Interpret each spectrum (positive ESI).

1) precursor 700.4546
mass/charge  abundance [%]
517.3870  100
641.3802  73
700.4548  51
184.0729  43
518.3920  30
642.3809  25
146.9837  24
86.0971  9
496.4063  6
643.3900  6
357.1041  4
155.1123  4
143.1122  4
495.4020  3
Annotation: Likely formula C35H68NO9P ([M+Na]+, ion C35H68NNaO9P+). Class: Glycerophospholipids. Elutes at 8.7 min.
Peaks: 86.0971: C5H12N+; 146.9837: C4H4O4P+; 641.3802: C32H59NaO9P+ (loss of C3H9N); 700.4548: C35H68NNaO9P+ (precursor)

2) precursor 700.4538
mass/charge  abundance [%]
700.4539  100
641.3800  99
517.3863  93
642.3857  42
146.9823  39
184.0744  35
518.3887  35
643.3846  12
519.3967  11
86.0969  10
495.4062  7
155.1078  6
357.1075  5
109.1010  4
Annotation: Likely formula C35H68NO9P ([M+Na]+, ion C35H68NNaO9P+). Class: Glycerophospholipids. Elutes at 8.7 min.
Peaks: 86.0969: C5H12N+; 146.9823: C2H5NaO4P+; 357.1075: C14H23NaO7P+; 495.4062: C30H55O5+; 641.3800: C32H59NaO9P+ (loss of C3H9N); 700.4539: C35H68NNaO9P+ (precursor)

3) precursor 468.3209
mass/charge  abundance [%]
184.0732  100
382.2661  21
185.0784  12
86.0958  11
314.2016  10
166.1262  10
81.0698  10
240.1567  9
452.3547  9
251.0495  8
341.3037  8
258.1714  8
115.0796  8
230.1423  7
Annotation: Low-mass fragments fit 86.0958 C5H12N+, 81.0698 C6H9+. Elutes at 8.7 min.

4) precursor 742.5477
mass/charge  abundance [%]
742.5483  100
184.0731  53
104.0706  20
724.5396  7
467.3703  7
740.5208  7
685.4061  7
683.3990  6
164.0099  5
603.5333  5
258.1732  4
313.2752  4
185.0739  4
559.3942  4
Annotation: Precursor loses H2O to 724.5396. Low-mass fragments fit 104.0706 C4H10NO2+. Elutes at 8.9 min.

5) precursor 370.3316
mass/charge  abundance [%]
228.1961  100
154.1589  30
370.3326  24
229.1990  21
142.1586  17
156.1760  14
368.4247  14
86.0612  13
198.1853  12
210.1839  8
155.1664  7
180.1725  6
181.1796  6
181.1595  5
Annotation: The ion is C22H44NO3+. This scan alone may not settle the call. Elutes at 9.0 min.
Peaks: 142.1586: C9H20N+; 154.1589: C10H20N+; 181.1595: C12H21O+; 198.1853: C12H24NO+; 228.1961: C13H26NO2+; 370.3326: C22H44NO3+ (precursor)

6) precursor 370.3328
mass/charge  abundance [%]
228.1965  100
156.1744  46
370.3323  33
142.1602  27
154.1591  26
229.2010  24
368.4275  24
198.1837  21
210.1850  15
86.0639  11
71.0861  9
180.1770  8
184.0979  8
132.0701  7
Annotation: Ion formula probably C22H44NO3+. This scan alone may not settle the call. Elutes at 9.1 min.
Peaks: 71.0861: C5H11+; 154.1591: C10H20N+; 156.1744: C10H22N+; 210.1850: C13H24NO+; 228.1965: C13H26NO2+; 370.3323: C22H44NO3+ (precursor)

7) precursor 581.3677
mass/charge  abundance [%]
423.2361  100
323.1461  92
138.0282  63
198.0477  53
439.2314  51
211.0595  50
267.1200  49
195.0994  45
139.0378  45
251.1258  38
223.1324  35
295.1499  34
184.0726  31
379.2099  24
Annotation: No annotation. Elutes at 9.1 min.

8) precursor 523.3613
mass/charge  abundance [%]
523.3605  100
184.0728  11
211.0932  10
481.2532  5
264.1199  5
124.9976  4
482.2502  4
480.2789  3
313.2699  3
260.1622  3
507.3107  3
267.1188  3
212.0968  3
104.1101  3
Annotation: Unassigned. Elutes at 9.2 min.

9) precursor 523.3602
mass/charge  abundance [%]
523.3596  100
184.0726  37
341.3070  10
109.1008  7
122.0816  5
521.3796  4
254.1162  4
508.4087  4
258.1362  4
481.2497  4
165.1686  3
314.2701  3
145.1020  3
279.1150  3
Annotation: Low-mass fragments fit 145.1020 C11H13+, 122.0816 C4H12NO3+, 109.1008 C8H13+. Elutes at 9.2 min.

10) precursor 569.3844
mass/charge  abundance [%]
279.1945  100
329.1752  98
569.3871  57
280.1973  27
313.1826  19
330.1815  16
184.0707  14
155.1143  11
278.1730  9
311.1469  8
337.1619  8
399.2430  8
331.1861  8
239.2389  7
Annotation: No confident match or formula. Elutes at 9.2 min.

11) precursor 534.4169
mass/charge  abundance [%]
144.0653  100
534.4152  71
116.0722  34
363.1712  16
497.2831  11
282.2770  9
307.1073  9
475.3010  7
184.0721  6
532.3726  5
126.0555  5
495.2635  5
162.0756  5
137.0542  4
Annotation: Ion formula probably C32H56NO5+. This scan alone may not settle the call. Elutes at 9.3 min.
Peaks: 126.0555: C6H8NO2+; 144.0653: C6H10NO3+; 162.0756: C6H12NO4+; 534.4152: C32H56NO5+ (precursor)

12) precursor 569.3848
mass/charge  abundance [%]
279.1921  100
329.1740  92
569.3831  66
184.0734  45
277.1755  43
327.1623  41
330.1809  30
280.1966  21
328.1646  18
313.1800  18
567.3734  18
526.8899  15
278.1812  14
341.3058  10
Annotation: Unassigned. Elutes at 9.3 min.

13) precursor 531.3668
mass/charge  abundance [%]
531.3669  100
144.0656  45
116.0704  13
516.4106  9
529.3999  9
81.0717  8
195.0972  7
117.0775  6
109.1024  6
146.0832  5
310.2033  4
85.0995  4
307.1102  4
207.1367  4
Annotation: Ion formula probably C30H52NaO6+. This scan alone may not settle the call. Elutes at 9.4 min.

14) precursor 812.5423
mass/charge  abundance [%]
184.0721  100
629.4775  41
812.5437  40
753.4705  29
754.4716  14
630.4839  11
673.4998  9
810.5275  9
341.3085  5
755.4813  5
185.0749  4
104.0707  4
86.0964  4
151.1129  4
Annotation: Ion formula probably C42H80NNaO10P+. Class: Glycerophospholipids. Elutes at 9.4 min.
Peaks: 86.0964: C5H12N+; 104.0707: C4H10NO2+; 753.4705: C39H71NaO10P+ (loss of C3H9N); 755.4813: C39H73NaO10P+ (loss of C3H7N); 812.5437: C42H80NNaO10P+ (precursor)

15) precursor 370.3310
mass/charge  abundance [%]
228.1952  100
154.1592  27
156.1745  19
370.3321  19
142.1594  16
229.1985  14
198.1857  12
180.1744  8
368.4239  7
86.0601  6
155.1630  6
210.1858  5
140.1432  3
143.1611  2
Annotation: Likely formula C22H43NO3 ([M+H]+, ion C22H44NO3+). Elutes at 9.4 min.
Peaks: 86.0601: C4H8NO+; 142.1594: C9H20N+; 154.1592: C10H20N+; 156.1745: C10H22N+; 180.1744: C12H22N+; 198.1857: C12H24NO+; 210.1858: C13H24NO+; 228.1952: C13H26NO2+; 370.3321: C22H44NO3+ (precursor)

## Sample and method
Instrument: impact
Preparation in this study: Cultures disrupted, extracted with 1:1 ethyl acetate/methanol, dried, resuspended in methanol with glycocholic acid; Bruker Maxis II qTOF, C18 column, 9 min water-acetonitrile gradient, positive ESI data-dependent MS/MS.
Sample: time: 72 h; setting: static 24-well plate, 37 C; medium: Soothill artificial sputum medium; run type: medium control
Data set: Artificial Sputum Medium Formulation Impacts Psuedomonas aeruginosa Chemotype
